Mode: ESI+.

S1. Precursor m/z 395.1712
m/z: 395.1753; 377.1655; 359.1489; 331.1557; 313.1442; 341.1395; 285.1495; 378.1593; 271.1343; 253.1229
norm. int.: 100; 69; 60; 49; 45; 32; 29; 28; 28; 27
Mass differences fit 3 H2O to 341.1395, CH2O2 + H2O to 331.1557. Formula: undetermined. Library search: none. Observed at 283 s.

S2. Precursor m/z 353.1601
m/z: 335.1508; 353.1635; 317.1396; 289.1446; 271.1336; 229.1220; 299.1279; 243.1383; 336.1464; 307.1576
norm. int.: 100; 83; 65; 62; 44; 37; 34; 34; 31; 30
Mass differences fit H2O to 335.1508, 2 H2O to 317.1396, 3 H2O to 299.1279, CH2O2 + H2O to 289.1446. Formula: undetermined. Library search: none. Observed at 288 s.

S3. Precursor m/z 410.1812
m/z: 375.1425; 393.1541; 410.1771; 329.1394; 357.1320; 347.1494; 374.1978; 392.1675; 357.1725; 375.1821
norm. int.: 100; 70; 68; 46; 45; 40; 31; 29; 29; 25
Mass differences fit NH3 to 393.1541. Formula: undetermined. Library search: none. Observed at 287 s.

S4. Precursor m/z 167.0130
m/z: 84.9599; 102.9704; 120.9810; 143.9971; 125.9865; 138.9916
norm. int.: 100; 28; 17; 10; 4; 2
Likely inorganic or metal-containing ion. Observed at 288 s.

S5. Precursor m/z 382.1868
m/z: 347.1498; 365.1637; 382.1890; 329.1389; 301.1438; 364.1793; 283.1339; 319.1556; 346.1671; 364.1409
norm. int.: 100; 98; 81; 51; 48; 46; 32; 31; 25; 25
Mass differences fit H2O + NH3 to 347.1498. Formula: undetermined. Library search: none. Observed at 280 s.

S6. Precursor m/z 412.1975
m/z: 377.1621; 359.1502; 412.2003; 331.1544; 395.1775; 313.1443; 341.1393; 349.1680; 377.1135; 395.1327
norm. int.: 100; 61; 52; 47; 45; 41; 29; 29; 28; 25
Formula: undetermined. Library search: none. Observed at 283 s.

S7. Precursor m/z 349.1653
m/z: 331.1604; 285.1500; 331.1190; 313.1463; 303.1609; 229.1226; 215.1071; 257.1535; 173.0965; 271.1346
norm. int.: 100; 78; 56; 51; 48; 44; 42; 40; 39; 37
Likely formula C19H24O6 ([M+H]+, ion C19H25O6+). Observed at 275 s.
Peaks:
- 173.0965 C12H13O+ (C7H12O5 lost)
- 215.1071 C14H15O2+ (C5H10O4 lost)
- 229.1226 C15H17O2+ (C4H8O4 lost)
- 257.1535 C17H21O2+ (C2H4O4 lost)

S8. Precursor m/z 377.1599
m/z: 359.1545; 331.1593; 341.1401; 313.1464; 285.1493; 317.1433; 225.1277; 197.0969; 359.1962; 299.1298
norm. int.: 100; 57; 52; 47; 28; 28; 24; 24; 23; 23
Mass differences fit C6H12O6 to 197.0969. Formula: undetermined. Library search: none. Observed at 279 s.

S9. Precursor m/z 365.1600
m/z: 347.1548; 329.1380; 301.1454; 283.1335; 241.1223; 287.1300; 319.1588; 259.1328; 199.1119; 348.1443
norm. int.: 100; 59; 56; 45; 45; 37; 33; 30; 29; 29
Mass differences fit 2 H2O to 329.1380. Formula: undetermined. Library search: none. Observed at 277 s.

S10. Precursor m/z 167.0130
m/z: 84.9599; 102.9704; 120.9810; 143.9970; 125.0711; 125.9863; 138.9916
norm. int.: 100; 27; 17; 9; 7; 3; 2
Likely inorganic or metal-containing ion. Observed at 282 s.

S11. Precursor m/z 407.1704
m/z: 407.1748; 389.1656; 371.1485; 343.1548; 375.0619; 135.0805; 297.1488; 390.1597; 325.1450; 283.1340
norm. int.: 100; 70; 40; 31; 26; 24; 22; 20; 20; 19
Mass differences fit 2 H2O to 371.1485, CH2O2 + H2O to 343.1548. Fragments with one fitting formula: 135.0805 C9H11O+. Formula: undetermined. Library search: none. Observed at 282 s.

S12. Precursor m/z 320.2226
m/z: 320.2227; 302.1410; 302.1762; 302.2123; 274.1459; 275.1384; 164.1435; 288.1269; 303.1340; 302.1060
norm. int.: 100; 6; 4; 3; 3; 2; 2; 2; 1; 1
Tentative composition C19H30NO3+. Observed at 262 s.

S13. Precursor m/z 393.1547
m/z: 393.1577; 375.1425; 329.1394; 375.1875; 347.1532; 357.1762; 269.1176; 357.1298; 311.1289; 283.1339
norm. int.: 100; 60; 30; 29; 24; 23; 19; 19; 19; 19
Mass differences fit CH2O2 + H2O to 329.1394. Formula: undetermined. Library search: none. Observed at 286 s.

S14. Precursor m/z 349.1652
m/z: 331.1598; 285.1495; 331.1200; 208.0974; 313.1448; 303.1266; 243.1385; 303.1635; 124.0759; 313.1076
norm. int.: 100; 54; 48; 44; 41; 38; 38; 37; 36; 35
Mass differences fit 2 H2O to 313.1448, CH2O2 + H2O to 285.1495. Fragments with one fitting formula: 124.0759 C7H10NO+. Formula: undetermined. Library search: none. Observed at 285 s.

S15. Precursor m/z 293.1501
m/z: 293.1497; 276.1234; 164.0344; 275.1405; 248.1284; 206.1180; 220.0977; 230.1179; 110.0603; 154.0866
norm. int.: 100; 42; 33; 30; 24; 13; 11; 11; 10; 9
Likely formula C15H20N2O4 ([M+H]+, ion C15H21N2O4+). Observed at 272 s.
Peaks:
- 110.0603 C6H8NO+ (C9H13NO3 lost)
- 154.0866 C8H12NO2+ (C7H9NO2 lost)
- 164.0344 C8H6NO3+ (C7H15NO lost)
- 206.1180 C12H16NO2+ (C3H5NO2 lost)
- 220.0977 C12H14NO3+ (C3H7NO lost)
- 230.1179 C14H16NO2+ (CH5NO2 lost)
- 248.1284 C14H18NO3+ (CH3NO lost)
- 276.1234 C15H18NO4+ (NH3 lost)
- 293.1497 C15H21N2O4+ precursor
Chance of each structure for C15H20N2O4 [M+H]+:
- Bripiodionen, CC(C)C1OC(=C2C(=O)C(CC(N)=O)N=C2O)C=CC1C 0.18
- Epiderstatin, CC1CC(C)C(O)=NC1=CC(=O)CC1CC(=O)N=C(O)C1 0.05
- CC1CC(C)C(=O)C(C(=N)CC2CC(=O)NC(=O)C2)C1=O 0.04
- none of these 0.73

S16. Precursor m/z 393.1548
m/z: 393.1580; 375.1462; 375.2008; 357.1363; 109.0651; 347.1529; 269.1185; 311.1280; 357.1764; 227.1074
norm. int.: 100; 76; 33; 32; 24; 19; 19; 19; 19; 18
Likely formula C20H24O8 ([M+H]+, ion C20H25O8+). Observed at 265 s.
Peaks:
- 109.0651 C7H9O+
- 227.1074 C15H15O2+ (C5H10O6 lost)
- 311.1280 C19H19O4+ (CH6O4 lost)
- 393.1580 C20H25O8+ precursor
Chance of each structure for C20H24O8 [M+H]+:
- CC1=CC(=O)C(O)C2(C)C3C4(O)OCC35C(=CC(=O)OC5CC12O)C(C)C4O 0.37
- CC1=CC(=O)C(O)C2(C)C1C(O)C1OC(=O)CC3C(C)C4(O)C(=O)OCC31C42 0.07
- none of these 0.56

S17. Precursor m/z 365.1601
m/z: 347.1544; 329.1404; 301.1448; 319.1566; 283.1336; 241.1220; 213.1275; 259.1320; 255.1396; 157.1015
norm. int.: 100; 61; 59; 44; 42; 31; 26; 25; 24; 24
Mass differences fit CH2O2 + H2O to 301.1448. Fragments with one fitting formula: 157.1015 C12H13+. Formula: undetermined. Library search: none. Observed at 283 s.

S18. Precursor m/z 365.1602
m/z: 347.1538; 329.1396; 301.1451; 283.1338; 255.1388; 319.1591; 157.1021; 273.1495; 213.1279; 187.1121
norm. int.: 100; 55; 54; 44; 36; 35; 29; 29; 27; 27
Mass differences fit 2 H2O to 329.1396, CH2O2 + H2O to 301.1451. Formula: undetermined. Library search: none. Observed at 271 s.

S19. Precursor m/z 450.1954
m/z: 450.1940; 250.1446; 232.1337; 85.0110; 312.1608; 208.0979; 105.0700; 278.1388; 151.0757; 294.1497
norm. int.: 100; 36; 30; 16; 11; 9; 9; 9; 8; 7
Fragments with one fitting formula: 151.0757 C9H11O2+, 105.0700 C8H9+. Formula candidates: C23H32NO6S+, score 0.34. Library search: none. Observed at 280 s.

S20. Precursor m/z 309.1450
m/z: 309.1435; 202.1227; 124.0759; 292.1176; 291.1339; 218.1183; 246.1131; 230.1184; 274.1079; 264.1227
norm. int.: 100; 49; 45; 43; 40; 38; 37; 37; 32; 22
Composition C15H21N2O5+; not identified further. This scan alone may not settle the call. Observed at 263 s.
Peaks:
- 124.0759 C7H10NO+ (C8H11NO4 lost)
- 202.1227 C13H16NO+ (C2H5NO4 lost)
- 218.1183 C13H16NO2+ (C2H5NO3 lost)
- 230.1184 C14H16NO2+ (CH5NO3 lost)
- 246.1131 C14H16NO3+ (CH5NO2 lost)
- 264.1227 C14H18NO4+ (CH3NO lost)
- 274.1079 C15H16NO4+ (H2O + NH3 lost)
- 291.1339 C15H19N2O4+ (H2O lost)
- 292.1176 C15H18NO5+ (NH3 lost)
- 309.1435 C15H21N2O5+ precursor

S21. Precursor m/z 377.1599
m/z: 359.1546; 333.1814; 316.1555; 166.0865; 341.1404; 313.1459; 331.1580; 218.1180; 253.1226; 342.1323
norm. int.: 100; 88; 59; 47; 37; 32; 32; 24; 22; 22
Fragments with one fitting formula: 166.0865 C9H12NO2+. Formula: undetermined. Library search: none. Observed at 266 s.

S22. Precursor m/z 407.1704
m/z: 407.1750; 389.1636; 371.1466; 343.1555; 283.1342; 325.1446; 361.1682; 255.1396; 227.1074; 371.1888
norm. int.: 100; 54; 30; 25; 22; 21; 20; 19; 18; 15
Mass differences fit CH2O2 + H2O to 343.1555, C6H12O6 to 227.1074. Formula: undetermined. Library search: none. Observed at 289 s.

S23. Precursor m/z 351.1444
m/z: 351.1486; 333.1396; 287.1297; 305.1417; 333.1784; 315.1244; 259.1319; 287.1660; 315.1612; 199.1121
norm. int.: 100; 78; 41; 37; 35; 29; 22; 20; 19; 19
Mass differences fit 2 H2O to 315.1244. Formula: undetermined. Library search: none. Observed at 289 s.

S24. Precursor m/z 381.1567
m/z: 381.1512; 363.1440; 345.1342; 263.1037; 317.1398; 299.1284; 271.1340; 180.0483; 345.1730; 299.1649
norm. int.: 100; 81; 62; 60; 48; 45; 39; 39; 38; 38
Mass differences fit CH2O2 + H2O to 317.1398. Formula: undetermined. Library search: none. Observed at 283 s.

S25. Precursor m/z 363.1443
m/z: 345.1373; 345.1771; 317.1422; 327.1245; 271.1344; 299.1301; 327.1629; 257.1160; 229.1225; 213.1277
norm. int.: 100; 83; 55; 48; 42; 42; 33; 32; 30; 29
Mass differences fit 2 H2O to 327.1245. Formula: undetermined. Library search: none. Observed at 281 s.

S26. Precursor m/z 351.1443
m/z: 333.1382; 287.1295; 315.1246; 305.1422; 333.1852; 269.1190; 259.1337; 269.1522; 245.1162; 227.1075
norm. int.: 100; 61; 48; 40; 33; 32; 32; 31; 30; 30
Mass differences fit CH2O2 + H2O to 287.1295. Formula: undetermined. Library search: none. Observed at 282 s.

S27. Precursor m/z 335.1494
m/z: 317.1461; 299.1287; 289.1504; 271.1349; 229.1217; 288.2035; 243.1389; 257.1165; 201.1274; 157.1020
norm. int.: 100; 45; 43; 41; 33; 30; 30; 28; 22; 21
Mass differences fit 2 H2O to 299.1287. Formula: undetermined. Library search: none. Observed at 279 s.

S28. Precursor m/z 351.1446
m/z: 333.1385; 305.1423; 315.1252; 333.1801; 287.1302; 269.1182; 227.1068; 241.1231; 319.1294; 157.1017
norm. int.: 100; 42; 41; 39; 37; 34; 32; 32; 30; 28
Fragments with one fitting formula: 157.1017 C12H13+. Formula: undetermined. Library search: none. Observed at 270 s.

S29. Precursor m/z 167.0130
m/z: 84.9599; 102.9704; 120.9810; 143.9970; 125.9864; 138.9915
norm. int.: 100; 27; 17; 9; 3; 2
Likely inorganic or metal-containing ion. Observed at 264 s.

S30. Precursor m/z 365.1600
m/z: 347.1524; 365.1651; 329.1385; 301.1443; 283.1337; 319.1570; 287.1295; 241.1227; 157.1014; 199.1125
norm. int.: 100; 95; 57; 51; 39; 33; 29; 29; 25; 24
Mass differences fit 2 H2O to 329.1385, CH2O2 + H2O to 301.1443. Fragments with one fitting formula: 157.1014 C12H13+. Formula: undetermined. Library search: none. Observed at 289 s.

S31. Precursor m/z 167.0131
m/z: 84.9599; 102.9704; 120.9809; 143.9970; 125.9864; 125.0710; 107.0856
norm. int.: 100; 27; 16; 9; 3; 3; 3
Likely inorganic or metal-containing ion. Observed at 276 s.

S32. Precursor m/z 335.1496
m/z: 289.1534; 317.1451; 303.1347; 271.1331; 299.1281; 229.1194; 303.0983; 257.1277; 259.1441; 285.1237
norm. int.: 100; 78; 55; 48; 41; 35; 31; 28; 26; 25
Mass differences fit 2 H2O to 299.1281, CH2O2 + H2O to 271.1331. Formula: undetermined. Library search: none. Observed at 272 s.

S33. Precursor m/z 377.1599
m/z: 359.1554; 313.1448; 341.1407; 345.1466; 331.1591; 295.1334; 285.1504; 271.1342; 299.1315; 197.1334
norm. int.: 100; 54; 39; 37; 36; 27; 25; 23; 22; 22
Mass differences fit CH2O2 + H2O to 313.1448. Formula: undetermined. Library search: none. Observed at 273 s.

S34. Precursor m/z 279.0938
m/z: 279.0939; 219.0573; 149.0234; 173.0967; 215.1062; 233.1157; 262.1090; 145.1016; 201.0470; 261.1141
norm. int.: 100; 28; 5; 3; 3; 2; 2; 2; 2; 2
Tentative composition C18H16OP+. This scan alone may not settle the call. Observed at 267 s.

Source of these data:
Source given for the study: environmental samples
Instrument: Q Exactive
Sample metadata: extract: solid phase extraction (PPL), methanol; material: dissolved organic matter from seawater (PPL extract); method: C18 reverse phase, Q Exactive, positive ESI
Study: Lab ETNP 2017 and 2018
Accession: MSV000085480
